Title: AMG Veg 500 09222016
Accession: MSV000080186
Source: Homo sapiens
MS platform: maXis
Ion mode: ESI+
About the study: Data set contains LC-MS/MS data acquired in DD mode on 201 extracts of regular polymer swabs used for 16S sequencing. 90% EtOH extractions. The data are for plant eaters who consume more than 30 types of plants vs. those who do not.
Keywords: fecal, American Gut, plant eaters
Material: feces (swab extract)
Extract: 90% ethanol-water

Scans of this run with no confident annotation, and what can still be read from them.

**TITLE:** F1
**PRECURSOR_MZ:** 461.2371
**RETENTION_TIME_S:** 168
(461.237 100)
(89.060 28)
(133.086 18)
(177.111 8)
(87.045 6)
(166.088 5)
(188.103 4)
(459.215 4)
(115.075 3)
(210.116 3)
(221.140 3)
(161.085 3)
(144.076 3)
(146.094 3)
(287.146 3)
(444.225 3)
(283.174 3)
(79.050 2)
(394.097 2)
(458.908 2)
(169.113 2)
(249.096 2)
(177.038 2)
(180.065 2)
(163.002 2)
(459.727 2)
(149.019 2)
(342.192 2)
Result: Fragments with one fitting formula: 89.060 C4H9O2+, 87.045 C4H7O2+. Often a marker: 89.060 (polyethylene glycol unit); isomers are possible.

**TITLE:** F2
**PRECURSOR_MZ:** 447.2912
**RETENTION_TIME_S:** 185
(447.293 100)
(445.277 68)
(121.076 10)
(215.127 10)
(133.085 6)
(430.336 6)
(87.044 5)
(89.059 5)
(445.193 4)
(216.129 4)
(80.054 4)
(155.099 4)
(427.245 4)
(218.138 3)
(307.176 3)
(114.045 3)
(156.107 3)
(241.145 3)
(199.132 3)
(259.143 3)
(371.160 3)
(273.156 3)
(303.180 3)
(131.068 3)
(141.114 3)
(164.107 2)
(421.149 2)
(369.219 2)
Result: Fragments with one fitting formula: 121.076 C7H9N2+, 89.059 C4H9O2+, 87.044 C4H7O2+.

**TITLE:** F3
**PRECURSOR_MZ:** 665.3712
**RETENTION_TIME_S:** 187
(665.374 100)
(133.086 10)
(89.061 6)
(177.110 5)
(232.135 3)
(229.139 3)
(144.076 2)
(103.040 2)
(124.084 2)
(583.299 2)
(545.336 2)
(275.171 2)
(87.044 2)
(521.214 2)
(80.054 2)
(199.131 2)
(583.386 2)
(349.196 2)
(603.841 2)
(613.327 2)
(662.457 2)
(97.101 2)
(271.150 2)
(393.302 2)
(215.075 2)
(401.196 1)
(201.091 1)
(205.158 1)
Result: Fragments with one fitting formula: 133.086 C6H13O3+, 103.040 C4H7O3+, 97.101 C7H13+, 89.061 C4H9O2+, 87.044 C4H7O2+. Often a marker: 133.086 (polyethylene glycol unit), 89.061 (polyethylene glycol unit); isomers are possible.

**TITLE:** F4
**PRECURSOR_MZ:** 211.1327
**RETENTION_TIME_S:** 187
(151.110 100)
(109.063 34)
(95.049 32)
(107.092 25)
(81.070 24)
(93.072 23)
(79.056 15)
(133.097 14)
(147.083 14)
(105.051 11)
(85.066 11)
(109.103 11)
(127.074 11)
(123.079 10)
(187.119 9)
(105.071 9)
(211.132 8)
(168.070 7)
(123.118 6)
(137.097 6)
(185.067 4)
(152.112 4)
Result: Ion formula C12H19O3+; adduct and structure open. This scan alone may not settle the call. Some main peaks are unassigned, so the spectrum may be mixed.

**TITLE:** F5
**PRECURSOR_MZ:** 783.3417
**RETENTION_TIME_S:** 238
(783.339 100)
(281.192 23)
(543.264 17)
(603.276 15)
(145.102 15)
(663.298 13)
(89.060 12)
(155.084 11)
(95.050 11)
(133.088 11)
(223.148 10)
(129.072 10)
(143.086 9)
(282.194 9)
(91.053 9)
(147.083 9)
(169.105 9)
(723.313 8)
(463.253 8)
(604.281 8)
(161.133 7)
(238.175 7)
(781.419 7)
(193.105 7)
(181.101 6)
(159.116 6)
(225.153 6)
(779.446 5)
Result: Fragments with one fitting formula: 161.133 C12H17+, 145.102 C11H13+, 143.086 C11H11+, 89.060 C4H9O2+. Often a marker: 89.060 (polyethylene glycol unit); isomers are possible.

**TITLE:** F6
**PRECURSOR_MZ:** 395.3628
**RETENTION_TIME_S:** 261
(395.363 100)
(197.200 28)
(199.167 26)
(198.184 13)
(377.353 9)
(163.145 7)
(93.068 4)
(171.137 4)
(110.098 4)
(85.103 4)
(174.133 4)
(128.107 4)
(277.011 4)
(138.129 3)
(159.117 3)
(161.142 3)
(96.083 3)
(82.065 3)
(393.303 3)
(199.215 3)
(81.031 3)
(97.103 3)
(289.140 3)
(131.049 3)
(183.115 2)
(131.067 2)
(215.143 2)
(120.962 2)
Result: Precursor loses H2O to 377.353. Fragments with one fitting formula: 159.117 C12H15+, 128.107 C7H14NO+, 82.065 C5H8N+.

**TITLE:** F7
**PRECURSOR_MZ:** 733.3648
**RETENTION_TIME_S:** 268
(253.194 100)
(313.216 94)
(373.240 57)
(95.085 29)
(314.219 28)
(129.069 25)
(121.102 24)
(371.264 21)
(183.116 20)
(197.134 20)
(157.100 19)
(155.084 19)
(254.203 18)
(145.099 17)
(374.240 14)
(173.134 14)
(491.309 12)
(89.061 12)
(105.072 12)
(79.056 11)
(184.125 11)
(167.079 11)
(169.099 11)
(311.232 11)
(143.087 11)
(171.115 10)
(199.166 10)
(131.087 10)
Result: Fragments with one fitting formula: 129.069 C10H9+, 121.102 C9H13+, 95.085 C7H11+.

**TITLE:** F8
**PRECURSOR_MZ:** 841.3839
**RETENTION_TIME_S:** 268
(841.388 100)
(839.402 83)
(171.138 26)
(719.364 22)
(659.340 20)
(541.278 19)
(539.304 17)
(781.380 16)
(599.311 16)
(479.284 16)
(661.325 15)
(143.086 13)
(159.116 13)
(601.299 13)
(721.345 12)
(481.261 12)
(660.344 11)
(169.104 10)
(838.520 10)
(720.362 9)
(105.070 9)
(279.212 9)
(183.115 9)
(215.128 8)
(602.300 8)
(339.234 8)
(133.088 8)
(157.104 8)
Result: Fragments with one fitting formula: 171.138 C10H19O2+, 143.086 C11H11+, 105.070 C8H9+.

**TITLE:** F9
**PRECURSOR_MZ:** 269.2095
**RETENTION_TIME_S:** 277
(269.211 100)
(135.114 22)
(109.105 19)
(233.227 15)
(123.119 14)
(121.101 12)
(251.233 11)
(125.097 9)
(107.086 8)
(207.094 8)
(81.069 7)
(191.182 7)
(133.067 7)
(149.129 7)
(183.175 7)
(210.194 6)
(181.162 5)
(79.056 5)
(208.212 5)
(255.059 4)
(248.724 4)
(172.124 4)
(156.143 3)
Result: Fragments with one fitting formula: 121.101 C9H13+, 107.086 C8H11+.

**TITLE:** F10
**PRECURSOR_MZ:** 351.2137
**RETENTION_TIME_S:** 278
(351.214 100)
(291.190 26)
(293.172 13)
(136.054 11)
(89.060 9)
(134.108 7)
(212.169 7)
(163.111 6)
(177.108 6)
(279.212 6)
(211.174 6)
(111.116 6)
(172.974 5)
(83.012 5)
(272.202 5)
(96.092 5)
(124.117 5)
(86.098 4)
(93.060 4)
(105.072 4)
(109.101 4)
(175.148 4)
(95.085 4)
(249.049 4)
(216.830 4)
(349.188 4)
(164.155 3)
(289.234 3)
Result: Fragments with one fitting formula: 111.116 C8H15+, 109.101 C8H13+, 89.060 C4H9O2+. Often a marker: 89.060 (polyethylene glycol unit); isomers are possible.

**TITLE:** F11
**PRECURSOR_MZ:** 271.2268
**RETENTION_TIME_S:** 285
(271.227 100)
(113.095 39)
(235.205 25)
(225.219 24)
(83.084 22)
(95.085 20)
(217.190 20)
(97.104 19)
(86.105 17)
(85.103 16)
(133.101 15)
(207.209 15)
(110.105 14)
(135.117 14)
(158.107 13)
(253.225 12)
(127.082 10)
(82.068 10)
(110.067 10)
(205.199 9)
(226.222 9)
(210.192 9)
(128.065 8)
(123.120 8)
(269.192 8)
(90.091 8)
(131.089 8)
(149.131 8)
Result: Ion formula probably C16H31O3+.

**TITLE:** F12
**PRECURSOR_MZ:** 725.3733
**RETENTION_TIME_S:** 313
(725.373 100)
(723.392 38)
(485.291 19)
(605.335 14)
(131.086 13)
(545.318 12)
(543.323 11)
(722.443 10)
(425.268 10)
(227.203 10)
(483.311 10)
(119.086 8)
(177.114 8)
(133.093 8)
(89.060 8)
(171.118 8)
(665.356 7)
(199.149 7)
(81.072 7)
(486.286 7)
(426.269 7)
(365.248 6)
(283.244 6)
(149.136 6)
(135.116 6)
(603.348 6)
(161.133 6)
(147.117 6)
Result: Fragments with one fitting formula: 161.133 C12H17+, 147.117 C11H15+, 131.086 C10H11+, 119.086 C9H11+, 89.060 C4H9O2+. Often a marker: 89.060 (polyethylene glycol unit); isomers are possible.

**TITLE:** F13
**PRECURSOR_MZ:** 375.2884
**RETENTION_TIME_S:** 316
(227.200 100) = C14H27O2+ loss of C10H12O
(357.275 52)
(95.087 27)
(358.282 27)
(119.087 24) = C9H11+
(161.133 17) = C12H17+
(147.116 15) = C11H15+
(109.103 14)
(339.269 13) = C24H35O+ loss of 2 H2O
(373.241 13)
(235.240 12)
(135.117 11) = C10H15+
(321.257 11) = C24H33+ loss of 3 H2O
(83.050 10) = C5H7O+
(145.100 10)
(239.208 9)
(127.843 9)
(124.094 9)
(235.173 9)
(324.240 9)
(91.056 9)
(97.104 9)
(211.026 9)
(145.047 9)
(133.106 8)
(177.165 8) = C13H21+ loss of C11H18O3
(201.162 8)
(151.111 8) = C10H15O+
Result: Ion formula probably C24H39O3+.

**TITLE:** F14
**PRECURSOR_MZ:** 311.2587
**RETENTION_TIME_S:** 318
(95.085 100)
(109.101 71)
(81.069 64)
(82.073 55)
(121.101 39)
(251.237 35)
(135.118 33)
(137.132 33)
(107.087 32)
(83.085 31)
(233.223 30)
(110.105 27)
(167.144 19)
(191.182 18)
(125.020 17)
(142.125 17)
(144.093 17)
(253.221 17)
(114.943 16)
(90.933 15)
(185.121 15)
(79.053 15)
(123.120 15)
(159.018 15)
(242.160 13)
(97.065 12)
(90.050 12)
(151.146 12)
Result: Ion formula C19H35O3+; adduct and structure open. This scan alone may not settle the call.

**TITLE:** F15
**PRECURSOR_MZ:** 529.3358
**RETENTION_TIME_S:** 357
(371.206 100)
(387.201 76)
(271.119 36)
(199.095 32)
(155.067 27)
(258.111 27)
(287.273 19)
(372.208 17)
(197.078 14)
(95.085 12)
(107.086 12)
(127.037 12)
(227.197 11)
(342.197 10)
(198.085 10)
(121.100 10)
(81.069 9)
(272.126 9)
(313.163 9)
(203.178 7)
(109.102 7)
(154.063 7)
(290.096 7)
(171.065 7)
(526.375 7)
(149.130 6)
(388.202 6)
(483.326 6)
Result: Fragments with one fitting formula: 109.102 C8H13+, 107.086 C8H11+, 81.069 C6H9+.

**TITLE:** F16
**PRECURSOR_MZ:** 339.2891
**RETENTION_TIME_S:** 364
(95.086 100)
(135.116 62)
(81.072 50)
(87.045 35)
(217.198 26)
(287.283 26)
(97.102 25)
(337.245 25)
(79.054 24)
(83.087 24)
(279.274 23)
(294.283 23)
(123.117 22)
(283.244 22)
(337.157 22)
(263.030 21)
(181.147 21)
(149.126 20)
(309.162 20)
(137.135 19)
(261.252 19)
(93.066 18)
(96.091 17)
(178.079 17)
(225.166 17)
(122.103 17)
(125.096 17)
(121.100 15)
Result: Ion formula C21H39O3+; adduct and structure open.

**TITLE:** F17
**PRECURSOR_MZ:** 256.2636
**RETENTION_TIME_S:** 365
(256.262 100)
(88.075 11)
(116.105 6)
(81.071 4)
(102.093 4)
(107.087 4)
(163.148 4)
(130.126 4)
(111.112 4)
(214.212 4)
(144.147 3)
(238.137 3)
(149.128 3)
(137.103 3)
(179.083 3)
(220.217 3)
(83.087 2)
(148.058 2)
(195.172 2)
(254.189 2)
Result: Fragments with one fitting formula: 88.075 C4H10NO+.

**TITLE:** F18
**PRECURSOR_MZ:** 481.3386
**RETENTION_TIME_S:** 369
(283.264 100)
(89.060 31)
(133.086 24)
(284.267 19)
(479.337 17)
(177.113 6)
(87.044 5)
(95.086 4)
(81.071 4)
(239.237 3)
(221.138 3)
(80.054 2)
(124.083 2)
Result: Fragments with one fitting formula: 133.086 C6H13O3+, 89.060 C4H9O2+. Often a marker: 133.086 (polyethylene glycol unit), 89.060 (polyethylene glycol unit); isomers are possible. Candidate ion formulas, none certain: C24H49O9+, score 0.32.

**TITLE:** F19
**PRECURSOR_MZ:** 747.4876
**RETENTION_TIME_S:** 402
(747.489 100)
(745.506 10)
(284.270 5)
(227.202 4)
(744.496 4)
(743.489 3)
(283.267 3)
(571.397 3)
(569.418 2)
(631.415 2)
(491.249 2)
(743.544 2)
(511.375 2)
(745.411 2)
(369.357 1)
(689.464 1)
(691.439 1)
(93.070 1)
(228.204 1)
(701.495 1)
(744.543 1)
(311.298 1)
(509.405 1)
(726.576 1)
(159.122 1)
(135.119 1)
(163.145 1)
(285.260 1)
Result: Fragments with one fitting formula: 93.070 C7H9+.
